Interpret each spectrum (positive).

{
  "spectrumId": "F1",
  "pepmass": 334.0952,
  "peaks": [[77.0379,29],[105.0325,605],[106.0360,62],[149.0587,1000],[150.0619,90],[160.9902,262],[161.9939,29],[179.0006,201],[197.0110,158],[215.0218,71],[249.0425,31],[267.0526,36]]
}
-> Ranked ion formulas (unconfirmed): C15H17N3O4P+ (98% of fragment height). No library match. tR 6.0 min.

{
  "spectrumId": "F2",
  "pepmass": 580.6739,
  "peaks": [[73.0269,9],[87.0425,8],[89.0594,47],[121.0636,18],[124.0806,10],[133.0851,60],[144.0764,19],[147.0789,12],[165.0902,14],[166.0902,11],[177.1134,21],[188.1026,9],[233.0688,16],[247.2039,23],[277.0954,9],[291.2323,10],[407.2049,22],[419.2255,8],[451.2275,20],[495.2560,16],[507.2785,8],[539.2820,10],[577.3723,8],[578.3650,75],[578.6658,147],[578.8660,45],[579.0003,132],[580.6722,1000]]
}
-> By mass alone: 89.0594 C4H9O2+, 87.0425 C4H7O2+, 73.0269 C3H5O2+. Possible markers: 89.0594 (polyethylene glycol unit). Formula: undetermined. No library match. tR 6.9 min.

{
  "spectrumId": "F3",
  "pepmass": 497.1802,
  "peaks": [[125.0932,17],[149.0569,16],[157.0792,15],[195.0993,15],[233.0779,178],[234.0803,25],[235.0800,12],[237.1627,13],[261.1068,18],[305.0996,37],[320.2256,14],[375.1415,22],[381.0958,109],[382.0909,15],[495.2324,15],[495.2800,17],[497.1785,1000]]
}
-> Likely formula C25H30O9 ([M+Na]+, ion C25H30NaO9+). Likely class: Benzene and substituted derivatives. tR 5.6 min.
Assigned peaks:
- 497.1785 C25H30NaO9+ precursor
- 381.0958 C19H18NaO7+
- 233.0779 C11H14NaO4+
- 195.0993 C9H16NaO3+
- 149.0569 C7H10NaO2+
- 125.0932 C6H14NaO+

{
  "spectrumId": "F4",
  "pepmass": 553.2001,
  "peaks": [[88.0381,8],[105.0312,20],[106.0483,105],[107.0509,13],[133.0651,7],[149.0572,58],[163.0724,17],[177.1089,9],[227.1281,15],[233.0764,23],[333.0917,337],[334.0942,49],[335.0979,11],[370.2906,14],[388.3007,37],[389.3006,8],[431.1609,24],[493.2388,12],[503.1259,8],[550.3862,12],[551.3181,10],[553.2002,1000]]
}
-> Best ion formula, uncertain: C28H34NaO10+. This scan alone may not settle the call. tR 6.7 min.
Assigned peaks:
- 553.2002 C28H34NaO10+ precursor
- 333.0917 C15H18NaO7+
- 233.0764 C11H14NaO4+
- 163.0724 C8H12NaO2+
- 149.0572 C7H10NaO2+
- 105.0312 C5H6NaO+
Chance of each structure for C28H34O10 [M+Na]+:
- bis[2-(2-benzoyloxyethoxy)ethyl] hexanedioate, O=C(CCCCC(=O)OCCOCCOC(=O)c1ccccc1)OCCOCCOC(=O)c1ccccc1, p=34%
- not listed, p=66%

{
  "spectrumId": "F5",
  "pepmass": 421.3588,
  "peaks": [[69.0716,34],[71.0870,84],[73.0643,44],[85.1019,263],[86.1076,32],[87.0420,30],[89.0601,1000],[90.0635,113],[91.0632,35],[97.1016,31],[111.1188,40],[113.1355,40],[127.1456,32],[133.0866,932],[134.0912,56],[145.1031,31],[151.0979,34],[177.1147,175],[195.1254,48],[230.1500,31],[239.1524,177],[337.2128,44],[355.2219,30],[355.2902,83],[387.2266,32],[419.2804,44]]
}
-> By mass alone: 89.0601 C4H9O2+, 85.1019 C6H13+, 71.0870 C5H11+. Possible markers: 89.0601 (polyethylene glycol unit). Formula: undetermined. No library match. tR 7.4 min.

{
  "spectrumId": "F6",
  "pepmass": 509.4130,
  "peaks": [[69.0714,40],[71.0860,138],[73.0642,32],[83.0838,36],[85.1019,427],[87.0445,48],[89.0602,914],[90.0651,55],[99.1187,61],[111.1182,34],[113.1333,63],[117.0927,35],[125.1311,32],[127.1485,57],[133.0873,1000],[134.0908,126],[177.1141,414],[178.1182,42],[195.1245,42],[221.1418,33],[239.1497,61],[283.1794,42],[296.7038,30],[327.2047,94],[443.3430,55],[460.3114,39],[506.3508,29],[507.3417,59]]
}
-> By mass alone: 127.1485 C9H19+, 113.1333 C8H17+, 99.1187 C7H15+, 89.0602 C4H9O2+, 85.1019 C6H13+, 71.0860 C5H11+. Possible markers: 89.0602 (polyethylene glycol unit). Formula: undetermined. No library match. tR 7.3 min.

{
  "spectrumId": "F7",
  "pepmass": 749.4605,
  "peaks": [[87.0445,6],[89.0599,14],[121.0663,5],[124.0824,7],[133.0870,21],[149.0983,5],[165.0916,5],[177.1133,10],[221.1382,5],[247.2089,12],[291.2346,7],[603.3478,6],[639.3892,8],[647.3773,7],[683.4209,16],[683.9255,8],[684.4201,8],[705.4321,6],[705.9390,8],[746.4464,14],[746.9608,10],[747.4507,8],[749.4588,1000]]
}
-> By mass alone: 89.0599 C4H9O2+, 87.0445 C4H7O2+. Possible markers: 89.0599 (polyethylene glycol unit). Ranked ion formulas (unconfirmed): C45H65O9+ (77% of fragment height). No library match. tR 6.9 min.

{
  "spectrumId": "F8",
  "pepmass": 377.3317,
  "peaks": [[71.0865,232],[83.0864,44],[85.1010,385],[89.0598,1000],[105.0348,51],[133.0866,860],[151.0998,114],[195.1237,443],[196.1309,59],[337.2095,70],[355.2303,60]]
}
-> Best ion formula, uncertain: C21H45O5+. This scan alone may not settle the call. tR 7.4 min.
Assigned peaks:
- 195.1237 C8H19O5+
- 85.1010 C6H13+
- 83.0864 C6H11+
- 71.0865 C5H11+
Chance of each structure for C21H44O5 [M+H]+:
- 2-[2-[2-(2-tridecoxyethoxy)ethoxy]ethoxy]ethanol, CCCCCCCCCCCCCOCCOCCOCCOCCO, p=28%
- not listed, p=72%

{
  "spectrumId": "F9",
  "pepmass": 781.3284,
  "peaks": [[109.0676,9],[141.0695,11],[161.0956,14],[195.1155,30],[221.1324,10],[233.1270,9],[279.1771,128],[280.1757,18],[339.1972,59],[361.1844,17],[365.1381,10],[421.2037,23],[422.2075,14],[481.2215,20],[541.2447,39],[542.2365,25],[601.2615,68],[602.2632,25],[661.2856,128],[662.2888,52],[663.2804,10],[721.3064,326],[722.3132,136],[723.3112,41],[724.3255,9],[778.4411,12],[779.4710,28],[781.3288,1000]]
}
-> Likely formula C36H54O17 ([M+Na]+, ion C36H54NaO17+). tR 5.6 min.
Assigned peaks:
- 781.3288 C36H54NaO17+ precursor
- 721.3064 C34H50NaO15+
- 601.2615 C30H42NaO11+
- 279.1771 C20H23O+

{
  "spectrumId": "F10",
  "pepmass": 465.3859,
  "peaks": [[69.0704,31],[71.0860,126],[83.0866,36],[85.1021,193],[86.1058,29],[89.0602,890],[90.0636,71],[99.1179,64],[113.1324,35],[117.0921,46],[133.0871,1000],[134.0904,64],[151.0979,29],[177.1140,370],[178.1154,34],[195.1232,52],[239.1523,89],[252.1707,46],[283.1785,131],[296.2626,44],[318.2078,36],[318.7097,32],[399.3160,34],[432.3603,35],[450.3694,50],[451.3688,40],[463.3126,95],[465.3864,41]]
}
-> Tentatively CCCCCCCCCCCCCOCCOCCOCCOCCOCCOCCO or a related isomer (C25H52O7, [M+H]+). Likely class: Organooxygen compounds. tR 7.3 min.
Assigned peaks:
- 451.3688 C24H51O7+
- 283.1785 C12H27O7+
- 195.1232 C8H19O5+
- 117.0921 C6H13O2+
- 99.1179 C7H15+
- 85.1021 C6H13+
- 71.0860 C5H11+
Chance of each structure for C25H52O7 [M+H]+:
- CCCCCCCCCCCCCOCCOCCOCCOCCOCCOCCO, p=42%
- CC(C)CCCCCCCCCCOCCOCCOCCOCCOCCOCCO, p=5%
- not listed, p=53%

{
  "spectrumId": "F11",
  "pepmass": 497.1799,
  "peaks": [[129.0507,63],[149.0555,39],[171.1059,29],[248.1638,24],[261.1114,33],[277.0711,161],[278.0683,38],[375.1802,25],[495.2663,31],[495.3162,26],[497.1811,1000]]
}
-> Likely formula C25H30O9 ([M+Na]+, ion C25H30NaO9+). Likely class: Benzene and substituted derivatives. This scan alone may not settle the call. tR 5.6 min.
Assigned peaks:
- 497.1811 C25H30NaO9+ precursor
- 129.0507 C4H10NaO3+

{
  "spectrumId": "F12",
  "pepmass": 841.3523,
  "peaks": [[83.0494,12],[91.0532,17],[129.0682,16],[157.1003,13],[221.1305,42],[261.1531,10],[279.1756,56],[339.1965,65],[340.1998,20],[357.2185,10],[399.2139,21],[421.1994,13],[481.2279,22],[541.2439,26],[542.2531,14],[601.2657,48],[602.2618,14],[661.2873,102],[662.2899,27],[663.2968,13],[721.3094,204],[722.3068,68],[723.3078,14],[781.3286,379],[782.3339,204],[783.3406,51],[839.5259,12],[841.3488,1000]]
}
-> Neutral losses: C2H4O2 to 781.3286, C6H12O6 to 661.2873. Formula: undetermined. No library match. tR 5.7 min.

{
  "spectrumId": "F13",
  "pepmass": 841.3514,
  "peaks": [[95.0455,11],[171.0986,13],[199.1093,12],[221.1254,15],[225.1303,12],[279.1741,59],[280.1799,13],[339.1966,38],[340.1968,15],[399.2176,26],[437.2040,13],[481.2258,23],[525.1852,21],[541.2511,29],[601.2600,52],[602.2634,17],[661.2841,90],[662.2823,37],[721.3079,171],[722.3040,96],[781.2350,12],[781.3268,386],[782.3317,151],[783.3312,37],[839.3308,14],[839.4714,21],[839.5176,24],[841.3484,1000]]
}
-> Neutral losses: C2H4O2 to 781.3268, C6H12O6 to 661.2841. Formula: undetermined. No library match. tR 5.7 min.

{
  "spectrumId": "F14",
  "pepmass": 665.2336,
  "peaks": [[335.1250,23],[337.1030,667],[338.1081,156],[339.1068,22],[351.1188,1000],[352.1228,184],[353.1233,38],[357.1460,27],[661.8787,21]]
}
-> Ranked ion formulas (unconfirmed): C28H41O18+ (88% of fragment height). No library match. tR 6.3 min.

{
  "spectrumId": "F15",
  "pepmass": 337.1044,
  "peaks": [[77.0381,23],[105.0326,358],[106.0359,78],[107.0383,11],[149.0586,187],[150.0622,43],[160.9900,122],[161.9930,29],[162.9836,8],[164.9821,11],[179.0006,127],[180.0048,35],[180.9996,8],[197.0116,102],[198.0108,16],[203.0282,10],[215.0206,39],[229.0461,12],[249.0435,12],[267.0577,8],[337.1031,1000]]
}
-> [M+Na]+ of C18H18O5, probably Diethylene glycol dibenzoate, O=C(OCCOCCOC(=O)c1ccccc1)c1ccccc1. Likely class: Benzene and substituted derivatives. tR 6.0 min.
Chance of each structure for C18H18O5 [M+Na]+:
- Diethylene glycol dibenzoate, O=C(OCCOCCOC(=O)c1ccccc1)c1ccccc1, p=86%
- not listed, p=14%

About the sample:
Sample origin: Homo sapiens
MS platform: maXis
Clinical group: pregnant
Treatment: after probiotic supplement
Method: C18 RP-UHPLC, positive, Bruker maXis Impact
Material: rectal swab
Data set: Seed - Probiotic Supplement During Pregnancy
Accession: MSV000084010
